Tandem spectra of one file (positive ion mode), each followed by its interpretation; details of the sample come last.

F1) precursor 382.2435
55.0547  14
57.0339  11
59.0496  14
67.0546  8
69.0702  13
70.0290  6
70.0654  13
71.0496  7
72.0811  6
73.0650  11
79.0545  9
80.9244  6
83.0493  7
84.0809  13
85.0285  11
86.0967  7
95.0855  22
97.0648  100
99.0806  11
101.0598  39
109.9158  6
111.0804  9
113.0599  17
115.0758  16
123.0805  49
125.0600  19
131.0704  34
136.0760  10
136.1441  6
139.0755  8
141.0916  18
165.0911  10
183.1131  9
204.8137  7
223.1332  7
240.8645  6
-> Assigned ions: 131.0704 C6H11O3+, 101.0598 C5H9O2+, 97.0648 C6H9O+, 95.0855 C7H11+. C17H36NO8+; most likely C17H32O8 as [M+NH4]+. No structure assigned. Estimated probability 0.78. Retention 120 s.

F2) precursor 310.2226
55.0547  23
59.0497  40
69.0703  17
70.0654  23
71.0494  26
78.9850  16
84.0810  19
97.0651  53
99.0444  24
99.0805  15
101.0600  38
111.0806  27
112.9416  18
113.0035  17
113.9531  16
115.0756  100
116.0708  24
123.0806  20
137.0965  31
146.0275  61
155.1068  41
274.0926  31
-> Main product ions: 115.0756 C6H11O2+, 97.0651 C6H9O+. Ion formula probably C14H32NO6+. Estimated probability 0.79. Retention 123 s.

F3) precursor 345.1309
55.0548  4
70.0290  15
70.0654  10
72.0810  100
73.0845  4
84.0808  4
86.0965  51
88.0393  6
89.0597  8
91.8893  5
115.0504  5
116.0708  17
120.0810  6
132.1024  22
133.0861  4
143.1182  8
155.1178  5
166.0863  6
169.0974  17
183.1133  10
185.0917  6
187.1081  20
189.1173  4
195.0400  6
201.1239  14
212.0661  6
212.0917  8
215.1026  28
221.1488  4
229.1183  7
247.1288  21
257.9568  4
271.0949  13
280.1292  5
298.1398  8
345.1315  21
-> Ion formula probably C14H21N2O8+. The call may need more than this one scan. Estimated probability 0.51. Retention 122 s.
Possible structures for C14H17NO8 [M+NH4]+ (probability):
- HBOA + O-Hex, O=C1Nc2ccccc2OC1OC1OC(CO)C(O)C(O)C1O 0.10
- O=C1Oc2ccccc2NC1OC1OC(CO)C(O)C(O)C1O 0.03
- O=C1C(OC2OC(CO)C(O)C(O)C2O)c2ccccc2N1O (in silico) 0.03
- something else 0.84

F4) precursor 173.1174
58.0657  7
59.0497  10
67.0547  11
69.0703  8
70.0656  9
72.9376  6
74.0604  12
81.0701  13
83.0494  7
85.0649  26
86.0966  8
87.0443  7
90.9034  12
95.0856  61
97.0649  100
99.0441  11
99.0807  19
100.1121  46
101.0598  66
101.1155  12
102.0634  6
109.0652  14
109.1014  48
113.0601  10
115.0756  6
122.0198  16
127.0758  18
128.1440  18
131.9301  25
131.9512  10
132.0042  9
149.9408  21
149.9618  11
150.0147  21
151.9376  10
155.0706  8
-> Fragments: 101.0598 C5H9O2+, 97.0649 C6H9O+, 95.0856 C7H11+. C9H17O3+; most likely C9H16O3 as [M+H]+. No structure assigned. Estimated probability 0.85. Retention 127 s.

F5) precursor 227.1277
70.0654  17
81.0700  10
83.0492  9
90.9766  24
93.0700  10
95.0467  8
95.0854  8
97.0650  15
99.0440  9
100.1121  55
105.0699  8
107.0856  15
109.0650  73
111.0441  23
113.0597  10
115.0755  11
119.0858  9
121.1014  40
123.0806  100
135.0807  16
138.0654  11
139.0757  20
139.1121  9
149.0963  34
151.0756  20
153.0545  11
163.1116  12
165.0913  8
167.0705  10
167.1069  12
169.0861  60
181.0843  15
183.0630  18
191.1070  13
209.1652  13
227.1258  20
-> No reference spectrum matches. Formula: undetermined. Neutral losses: 2 H2O to 191.1070, C2H4O2 to 167.1069, CH2O2 + H2O to 163.1116. Small ions: 149.0963 C10H13O+, 111.0441 C6H7O2+, 109.0650 C7H9O+. Retention 125 s.

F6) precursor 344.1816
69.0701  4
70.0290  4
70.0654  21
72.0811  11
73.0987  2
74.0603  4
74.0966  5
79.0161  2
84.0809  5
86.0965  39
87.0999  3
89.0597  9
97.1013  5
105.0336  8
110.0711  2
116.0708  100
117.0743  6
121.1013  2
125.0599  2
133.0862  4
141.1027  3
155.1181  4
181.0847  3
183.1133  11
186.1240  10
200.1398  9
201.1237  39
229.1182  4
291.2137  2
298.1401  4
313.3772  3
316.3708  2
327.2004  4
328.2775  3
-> Fragments: 116.0708 C5H10NO2+, 86.0965 C5H12N+. [M+H]+ of C15H25N3O6; a weak lead is Asp-Ile-Pro, CCC(C)C(NC(=O)C(N)CC(=O)O)C(=O)N1CCCC1C(=O)O or something close to it. Likely class: Carboxylic acids and derivatives. Estimated probability 0.55. Retention 126 s.
Possible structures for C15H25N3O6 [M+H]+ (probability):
- Asp-Ile-Pro, CCC(C)C(NC(=O)C(N)CC(=O)O)C(=O)N1CCCC1C(=O)O 0.55
- Asp-Leu-Pro, CC(C)CC(NC(=O)C(N)CC(=O)O)C(=O)N1CCCC1C(=O)O 0.05
- something else 0.40

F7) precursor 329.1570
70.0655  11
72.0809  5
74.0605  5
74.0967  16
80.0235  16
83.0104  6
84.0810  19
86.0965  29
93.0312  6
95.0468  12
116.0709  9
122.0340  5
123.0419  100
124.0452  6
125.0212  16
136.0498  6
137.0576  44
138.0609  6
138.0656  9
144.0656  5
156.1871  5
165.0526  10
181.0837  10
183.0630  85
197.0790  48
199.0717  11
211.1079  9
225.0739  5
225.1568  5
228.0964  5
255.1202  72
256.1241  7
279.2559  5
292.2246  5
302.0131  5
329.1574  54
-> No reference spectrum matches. Formula: undetermined. Small ions: 86.0965 C5H12N+, 84.0810 C5H10N+, 74.0967 C4H12N+. Retention 121 s.

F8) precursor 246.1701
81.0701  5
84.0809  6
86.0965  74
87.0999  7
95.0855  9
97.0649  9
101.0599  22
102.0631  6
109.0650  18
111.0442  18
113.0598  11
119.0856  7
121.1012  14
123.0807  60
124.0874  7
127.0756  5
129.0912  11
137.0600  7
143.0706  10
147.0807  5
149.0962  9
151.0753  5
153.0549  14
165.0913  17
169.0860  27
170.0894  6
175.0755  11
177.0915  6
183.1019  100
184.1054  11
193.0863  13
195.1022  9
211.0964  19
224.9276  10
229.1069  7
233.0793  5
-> Fragment formulas: 183.1019 C10H15O3+, 169.0860 C9H13O3+, 101.0599 C5H9O2+. Ion formula probably C12H24NO4+. Estimated probability 0.82. Retention 127 s.

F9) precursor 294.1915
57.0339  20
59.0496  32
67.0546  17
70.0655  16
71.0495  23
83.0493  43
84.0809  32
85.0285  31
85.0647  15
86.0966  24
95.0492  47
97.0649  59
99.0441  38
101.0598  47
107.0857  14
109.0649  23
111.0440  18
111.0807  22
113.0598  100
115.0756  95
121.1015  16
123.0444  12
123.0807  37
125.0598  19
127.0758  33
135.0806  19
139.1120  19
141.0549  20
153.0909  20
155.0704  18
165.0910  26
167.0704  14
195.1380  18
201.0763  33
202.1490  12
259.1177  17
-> Fragments: 115.0756 C6H11O2+, 113.0598 C6H9O2+, 101.0598 C5H9O2+, 97.0649 C6H9O+. Ion formula probably C13H28NO6+. Estimated probability 0.59. Retention 128 s.

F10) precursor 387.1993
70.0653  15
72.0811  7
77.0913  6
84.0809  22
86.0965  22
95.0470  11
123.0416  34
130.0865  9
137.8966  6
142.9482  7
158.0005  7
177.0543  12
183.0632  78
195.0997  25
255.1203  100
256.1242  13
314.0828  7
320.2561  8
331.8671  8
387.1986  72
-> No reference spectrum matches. Formula: undetermined. Small ions: 86.0965 C5H12N+, 84.0809 C5H10N+, 70.0653 C4H8N+. Retention 119 s.

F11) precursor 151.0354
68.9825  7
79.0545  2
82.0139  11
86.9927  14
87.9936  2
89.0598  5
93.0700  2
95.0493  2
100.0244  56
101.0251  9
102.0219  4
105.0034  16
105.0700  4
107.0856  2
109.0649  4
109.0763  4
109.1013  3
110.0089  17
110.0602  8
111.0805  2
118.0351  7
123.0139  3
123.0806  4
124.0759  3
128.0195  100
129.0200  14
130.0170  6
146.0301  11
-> Likely magnesium adduct ion: MgC5H7N2O2+. Estimated probability 0.79. Retention 120 s.

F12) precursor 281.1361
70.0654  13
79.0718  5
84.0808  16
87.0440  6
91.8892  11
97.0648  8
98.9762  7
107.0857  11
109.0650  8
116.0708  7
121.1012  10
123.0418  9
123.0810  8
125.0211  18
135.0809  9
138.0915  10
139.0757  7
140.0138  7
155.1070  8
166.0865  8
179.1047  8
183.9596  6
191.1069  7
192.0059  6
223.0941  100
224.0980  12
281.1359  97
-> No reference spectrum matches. Formula: undetermined. Small ions: 107.0857 C8H11+, 84.0808 C5H10N+, 70.0654 C4H8N+. Retention 126 s.

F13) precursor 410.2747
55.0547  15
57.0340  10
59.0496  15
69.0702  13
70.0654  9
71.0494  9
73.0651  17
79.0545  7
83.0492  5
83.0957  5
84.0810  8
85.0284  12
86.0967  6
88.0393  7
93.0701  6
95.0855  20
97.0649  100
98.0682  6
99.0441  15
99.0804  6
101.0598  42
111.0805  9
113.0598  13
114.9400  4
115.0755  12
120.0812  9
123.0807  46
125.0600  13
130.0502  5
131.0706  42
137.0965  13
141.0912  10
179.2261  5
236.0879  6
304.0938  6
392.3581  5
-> Fragments: 101.0598 C5H9O2+, 97.0649 C6H9O+. C19H40NO8+; most likely C19H36O8 as [M+NH4]+. No structure assigned. Estimated probability 0.80. Retention 119 s.

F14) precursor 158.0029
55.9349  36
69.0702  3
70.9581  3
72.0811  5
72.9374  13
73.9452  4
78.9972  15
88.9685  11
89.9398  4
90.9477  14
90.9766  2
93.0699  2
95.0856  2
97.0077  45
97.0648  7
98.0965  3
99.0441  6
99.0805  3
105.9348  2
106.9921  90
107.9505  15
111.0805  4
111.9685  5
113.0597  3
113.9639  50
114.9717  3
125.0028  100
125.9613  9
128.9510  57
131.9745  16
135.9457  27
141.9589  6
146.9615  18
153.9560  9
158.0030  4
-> Likely iron adduct ion: FeC5H10O2+. A better scan would help confirm this. Estimated probability 0.95. Retention 119 s.

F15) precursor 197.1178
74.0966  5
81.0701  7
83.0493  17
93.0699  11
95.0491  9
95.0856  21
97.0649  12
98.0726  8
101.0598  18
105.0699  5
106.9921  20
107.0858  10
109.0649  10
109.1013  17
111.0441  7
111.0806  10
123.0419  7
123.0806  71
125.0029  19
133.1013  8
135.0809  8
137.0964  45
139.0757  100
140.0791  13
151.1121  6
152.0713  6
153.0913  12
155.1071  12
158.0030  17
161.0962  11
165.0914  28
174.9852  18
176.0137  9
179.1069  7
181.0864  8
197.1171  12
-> Main product ions: 165.0914 C10H13O2+, 139.0757 C8H11O2+, 137.0964 C9H13O+, 109.1013 C8H13+, 101.0598 C5H9O2+, 95.0856 C7H11+. Ion formula probably C11H17O3+. Estimated probability 0.82. Retention 118 s.

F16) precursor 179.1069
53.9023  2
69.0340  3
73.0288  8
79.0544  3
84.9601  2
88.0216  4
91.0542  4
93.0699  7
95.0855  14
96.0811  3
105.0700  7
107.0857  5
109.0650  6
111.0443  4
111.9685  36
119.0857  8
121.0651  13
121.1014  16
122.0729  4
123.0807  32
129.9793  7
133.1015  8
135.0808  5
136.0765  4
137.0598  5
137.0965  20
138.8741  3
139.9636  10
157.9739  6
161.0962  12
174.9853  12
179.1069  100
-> Assigned ions: 137.0965 C9H13O+, 95.0855 C7H11+. Ion formula C11H15O2+; adduct and structure open. Estimated probability 1.00. Retention 128 s.

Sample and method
Species: Mus musculus
MS platform: Q Exactive
Preparation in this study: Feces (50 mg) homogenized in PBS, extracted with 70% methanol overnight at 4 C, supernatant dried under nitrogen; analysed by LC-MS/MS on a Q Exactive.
Sample metadata: material: feces; treatment: mono-colonized with Klebsiella sp
Dataset: Mono-Colonized GF Reporter Mice
